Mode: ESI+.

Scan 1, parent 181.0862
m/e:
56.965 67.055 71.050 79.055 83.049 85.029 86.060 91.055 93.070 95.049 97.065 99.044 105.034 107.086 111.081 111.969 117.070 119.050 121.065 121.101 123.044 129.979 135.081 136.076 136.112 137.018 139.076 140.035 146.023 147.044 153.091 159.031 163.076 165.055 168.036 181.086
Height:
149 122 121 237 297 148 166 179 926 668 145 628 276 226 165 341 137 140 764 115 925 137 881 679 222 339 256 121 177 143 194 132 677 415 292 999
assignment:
- [C5H7+] [C4H7O+] [C6H7+] [C5H7O+] [C4H5O2+] - [C7H7+] [C7H9+] [C6H7O+] [C6H9O+] [C5H7O2+] [C7H5O+] [C8H11+] [C7H11O+] - [C9H9+] [C8H7O+] [C8H9O+] - [C7H7O2+] - [C9H11O+] - - - [C8H11O2+] - - [C9H7O2+] [C9H13O2+] - [C10H11O2+] [C9H9O3+] - [C10H13O3+ precursor]
Result: Ion formula C10H13O3+; adduct and structure open. A better scan would help confirm this. Confidence 0.98. Retention 1.3 min.

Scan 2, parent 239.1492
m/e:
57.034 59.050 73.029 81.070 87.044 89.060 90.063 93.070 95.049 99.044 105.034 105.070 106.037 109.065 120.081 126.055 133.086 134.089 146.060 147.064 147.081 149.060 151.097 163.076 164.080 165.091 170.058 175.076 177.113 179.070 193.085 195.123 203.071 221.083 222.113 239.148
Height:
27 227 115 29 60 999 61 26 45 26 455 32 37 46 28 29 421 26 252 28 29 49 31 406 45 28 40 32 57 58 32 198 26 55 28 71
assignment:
- [C3H7O+] [C3H5O2+] - [C4H7O2+] [C4H9O2+] - - [C6H7O+] - [C7H5O+] - - [C7H9O+] - - [C6H13O3+] - - - - - - - - - - - [C8H17O4+] - - [C8H19O5+] - - - [C10H23O6+ precursor]
Result: Likely pentaethylene glycol, OCCOCCOCCOCCOCCO or a close isomer (C10H22O6, [M+H]+). Likely class: Organooxygen compounds. Confidence 0.71. Retention 1.4 min.
Structure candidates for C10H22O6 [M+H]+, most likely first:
pentaethylene glycol, OCCOCCOCCOCCOCCO, p=44%
something else, p=56%

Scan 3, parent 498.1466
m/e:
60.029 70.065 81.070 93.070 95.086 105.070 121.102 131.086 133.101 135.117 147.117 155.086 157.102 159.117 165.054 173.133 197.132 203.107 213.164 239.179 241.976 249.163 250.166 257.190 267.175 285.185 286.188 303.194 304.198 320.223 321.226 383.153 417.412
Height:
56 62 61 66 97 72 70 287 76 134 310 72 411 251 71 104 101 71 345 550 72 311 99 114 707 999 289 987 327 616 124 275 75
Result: Low-mass fragments fit 173.133 C13H17+, 159.117 C12H15+, 157.102 C12H13+, 155.086 C12H11+, 147.117 C11H15+, 135.117 C10H15+, 133.101 C10H13+, 131.086 C10H11+, 121.102 C9H13+, 105.070 C8H9+, 95.086 C7H11+, 93.070 C7H9+, 81.070 C6H9+, 70.065 C4H8N+. Retention 1.3 min.

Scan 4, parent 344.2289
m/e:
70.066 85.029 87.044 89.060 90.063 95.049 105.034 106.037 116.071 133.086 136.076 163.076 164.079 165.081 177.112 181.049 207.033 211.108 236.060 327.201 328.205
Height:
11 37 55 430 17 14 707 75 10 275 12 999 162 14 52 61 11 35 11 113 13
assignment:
- - [C4H7O2+] [C4H9O2+ from *CCOCCO] - - [C7H5O+] - - [C6H13O3+ from *CCOCCOCCO] - [C10H11O2+] - - [C8H17O4+ from *CCOCCOCCOCCO] - - - - [C14H31O8+] -
Result: [M+NH4]+ of C14H30O8, probably heptaethylene glycol, OCCOCCOCCOCCOCCOCCOCCO. Likely class: Organooxygen compounds. Confidence 0.89. Retention 1.2 min.
Structure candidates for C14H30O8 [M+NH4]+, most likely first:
heptaethylene glycol, OCCOCCOCCOCCOCCOCCOCCO, p=89%
something else, p=11%

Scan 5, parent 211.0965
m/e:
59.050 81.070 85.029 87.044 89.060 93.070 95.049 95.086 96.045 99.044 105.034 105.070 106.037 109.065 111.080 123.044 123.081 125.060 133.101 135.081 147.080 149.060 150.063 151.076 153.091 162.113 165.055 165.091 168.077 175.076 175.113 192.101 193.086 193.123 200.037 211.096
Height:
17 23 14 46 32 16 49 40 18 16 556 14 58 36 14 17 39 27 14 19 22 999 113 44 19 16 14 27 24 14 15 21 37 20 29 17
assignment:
- - - [C4H7O2+] - - [C6H7O+] - - - [C7H5O+] - - - - - - - - - - [C9H9O2+] - [C9H11O2+] - - - - - - - - - - - [C11H15O4+ precursor]
Result: [M+H]+ of C11H14O4; a weak lead is 2-(2-Hydroxyethoxy)ethyl benzoate, O=C(OCCOCCO)c1ccccc1 or something close to it. Likely class: Benzene and substituted derivatives. Confidence 0.52. Retention 1.4 min.
Structure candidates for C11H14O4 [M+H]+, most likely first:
2-(2-Hydroxyethoxy)ethyl benzoate, O=C(OCCOCCO)c1ccccc1, p=43%
something else, p=57%

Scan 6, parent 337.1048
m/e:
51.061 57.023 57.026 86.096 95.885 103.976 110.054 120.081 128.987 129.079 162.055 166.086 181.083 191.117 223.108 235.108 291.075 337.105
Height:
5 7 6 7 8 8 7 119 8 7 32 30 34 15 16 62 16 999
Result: Low-mass fragments fit 120.081 C8H10N+, 86.096 C5H12N+. Retention 1.2 min.

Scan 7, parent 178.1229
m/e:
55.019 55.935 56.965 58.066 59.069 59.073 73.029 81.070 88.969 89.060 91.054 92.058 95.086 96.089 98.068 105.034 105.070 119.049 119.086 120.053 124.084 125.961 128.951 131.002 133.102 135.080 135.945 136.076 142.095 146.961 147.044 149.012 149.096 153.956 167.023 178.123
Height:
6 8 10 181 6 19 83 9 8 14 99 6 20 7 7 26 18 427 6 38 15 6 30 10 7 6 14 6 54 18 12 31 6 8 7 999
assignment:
- - - [C3H8N+] - - - - - - [C7H7+] - [C7H11+] - - [C7H5O+] [C8H9+] [C8H7O+] - - - - - - - - - - - - - - - - - [C11H16NO+ precursor]
Result: [M]+ of C11H16NO; a weak lead is trimethyl(phenacyl)azanium, C[N+](C)(C)CC(=O)c1ccccc1 or something close to it. Confidence 0.51. Retention 1.4 min.
Structure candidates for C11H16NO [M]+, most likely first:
trimethyl(phenacyl)azanium, C[N+](C)(C)CC(=O)c1ccccc1, p=26%
something else, p=74%

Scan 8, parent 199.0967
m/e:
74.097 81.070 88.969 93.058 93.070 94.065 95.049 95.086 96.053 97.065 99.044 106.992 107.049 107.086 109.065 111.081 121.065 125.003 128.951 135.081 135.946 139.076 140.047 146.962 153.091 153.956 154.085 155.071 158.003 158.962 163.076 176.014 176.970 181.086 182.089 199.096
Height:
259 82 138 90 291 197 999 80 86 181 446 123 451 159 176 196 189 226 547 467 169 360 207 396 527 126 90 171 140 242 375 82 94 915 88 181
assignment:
- [C6H9+] - - [C7H9+] - [C6H7O+] [C7H11+] - [C6H9O+] [C5H7O2+] - [C7H7O+] [C8H11+] [C7H9O+] [C7H11O+] [C8H9O+] - - [C9H11O+] - [C8H11O2+] [C7H8O3+•] - [C9H13O2+] - - [C8H11O3+] - - [C10H11O2+] - - [C10H13O3+] - [C10H15O4+ precursor]
Result: Tentative composition C10H15O4+. Confidence 0.59. Retention 1.4 min.

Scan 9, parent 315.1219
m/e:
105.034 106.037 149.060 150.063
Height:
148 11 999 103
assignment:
[C7H5O+ benzoyl] - [C9H9O2+ from *CCOC(=O)c1ccccc1] -
Result: [M+H]+ of C18H18O5, probably Diethylene glycol dibenzoate, O=C(OCCOCCOC(=O)c1ccccc1)c1ccccc1. Confidence 0.84. Retention 1.2 min.
Structure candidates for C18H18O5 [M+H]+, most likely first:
Diethylene glycol dibenzoate, O=C(OCCOCCOC(=O)c1ccccc1)c1ccccc1, p=84%
something else, p=16%

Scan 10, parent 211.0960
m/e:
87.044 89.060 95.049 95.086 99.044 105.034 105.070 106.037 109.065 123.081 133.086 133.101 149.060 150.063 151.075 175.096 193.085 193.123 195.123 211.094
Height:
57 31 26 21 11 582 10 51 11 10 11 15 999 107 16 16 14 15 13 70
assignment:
[C4H7O2+] - - - - [C7H5O+] - - - - - - [C9H9O2+] - - - - - - -
Result: [M+H]+ of C11H14O4; a weak lead is 2-(2-Hydroxyethoxy)ethyl benzoate, O=C(OCCOCCO)c1ccccc1 or something close to it. Likely class: Benzene and substituted derivatives. Confidence 0.52. Retention 1.2 min.
Structure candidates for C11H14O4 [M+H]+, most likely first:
2-(2-Hydroxyethoxy)ethyl benzoate, O=C(OCCOCCO)c1ccccc1, p=44%
something else, p=56%

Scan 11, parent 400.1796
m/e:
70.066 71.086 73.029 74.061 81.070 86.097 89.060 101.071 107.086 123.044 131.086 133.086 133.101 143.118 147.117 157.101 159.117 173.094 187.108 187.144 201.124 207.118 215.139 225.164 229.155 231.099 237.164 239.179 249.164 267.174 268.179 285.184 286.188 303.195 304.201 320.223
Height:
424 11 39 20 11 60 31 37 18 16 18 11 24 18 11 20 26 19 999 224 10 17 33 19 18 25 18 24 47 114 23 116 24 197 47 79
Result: Tentative composition C15H30NO11+. A better scan would help confirm this. Some main peaks are unassigned, so the spectrum may be mixed. Retention 1.5 min.

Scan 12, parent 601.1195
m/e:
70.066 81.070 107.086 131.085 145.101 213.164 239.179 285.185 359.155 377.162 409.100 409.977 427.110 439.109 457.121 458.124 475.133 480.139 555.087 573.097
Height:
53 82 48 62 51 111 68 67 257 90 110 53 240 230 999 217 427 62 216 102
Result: Low-mass fragments fit 145.101 C11H13+, 81.070 C6H9+, 70.066 C4H8N+. Retention 1.3 min.

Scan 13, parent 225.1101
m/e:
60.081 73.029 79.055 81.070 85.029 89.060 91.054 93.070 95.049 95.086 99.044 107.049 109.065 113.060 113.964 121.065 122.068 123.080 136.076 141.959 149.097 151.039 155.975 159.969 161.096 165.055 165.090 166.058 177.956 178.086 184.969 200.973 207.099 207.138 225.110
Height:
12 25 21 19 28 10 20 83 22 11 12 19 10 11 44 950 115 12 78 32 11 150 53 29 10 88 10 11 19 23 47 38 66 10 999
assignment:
- - - - - - - [C7H9+] - - - - - - - [C8H9O+] - - - - - - - - - - - - - - - - [C10H16NaO3+] - [C10H18NaO4+ precursor]
Result: C10H18NaO4+; most likely C10H18O4 as [M+Na]+. No structure assigned. Confidence 0.82. Retention 1.2 min.

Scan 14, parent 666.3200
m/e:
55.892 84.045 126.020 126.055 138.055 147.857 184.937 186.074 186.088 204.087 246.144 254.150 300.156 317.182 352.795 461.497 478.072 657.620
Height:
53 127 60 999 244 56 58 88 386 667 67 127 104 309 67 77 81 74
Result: Low-mass fragments fit 138.055 C7H8NO2+, 84.045 C4H6NO+. Retention 1.2 min.

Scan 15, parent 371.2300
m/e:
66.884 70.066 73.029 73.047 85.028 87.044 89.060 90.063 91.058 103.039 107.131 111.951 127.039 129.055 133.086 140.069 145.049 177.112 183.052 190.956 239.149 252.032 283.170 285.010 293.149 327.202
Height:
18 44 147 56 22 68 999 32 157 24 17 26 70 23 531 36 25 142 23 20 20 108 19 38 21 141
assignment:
- - [C3H5O2+] - - [C4H7O2+] [C4H9O2+] - - - - - [C6H7O3+] - [C6H13O3+] - - [C8H17O4+] - - - - - - - [C14H31O8+]
Result: Tentatively Octaethylene glycol, OCCOCCOCCOCCOCCOCCOCCOCCO (C16H34O9, [M+H]+). Confidence 0.63. Retention 1.2 min.
Structure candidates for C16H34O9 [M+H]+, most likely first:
Octaethylene glycol, OCCOCCOCCOCCOCCOCCOCCOCCO, p=63%
something else, p=37%

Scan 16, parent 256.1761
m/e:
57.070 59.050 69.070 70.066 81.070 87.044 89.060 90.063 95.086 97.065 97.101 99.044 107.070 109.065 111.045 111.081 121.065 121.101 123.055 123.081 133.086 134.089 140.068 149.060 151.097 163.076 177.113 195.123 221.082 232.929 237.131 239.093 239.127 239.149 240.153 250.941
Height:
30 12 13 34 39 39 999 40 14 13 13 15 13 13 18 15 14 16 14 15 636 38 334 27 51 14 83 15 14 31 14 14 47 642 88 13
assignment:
- - - - - - [C4H9O2+ from *CCOCCO] - - - - - - - - - - - - - [C6H13O3+ from *CCOCCOCCO] - - - [C6H15O4+ from *OCCOCCOCCO] - [C8H17O4+ from *CCOCCOCCOCCO] - - - - - - [C10H23O6+] - -
Result: [M+NH4]+ of C10H22O6, probably pentaethylene glycol, OCCOCCOCCOCCOCCO. Likely class: Organooxygen compounds. Confidence 0.81. Retention 1.2 min.
Structure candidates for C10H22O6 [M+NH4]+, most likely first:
pentaethylene glycol, OCCOCCOCCOCCOCCO, p=81%
something else, p=19%

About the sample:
Sample origin: Homo sapiens
MS platform: Q Exactive
Sample: extract: ethanol-water (9:1); method: C18 reverse phase, positive ESI, Q Exactive; material: feces; time: day 5
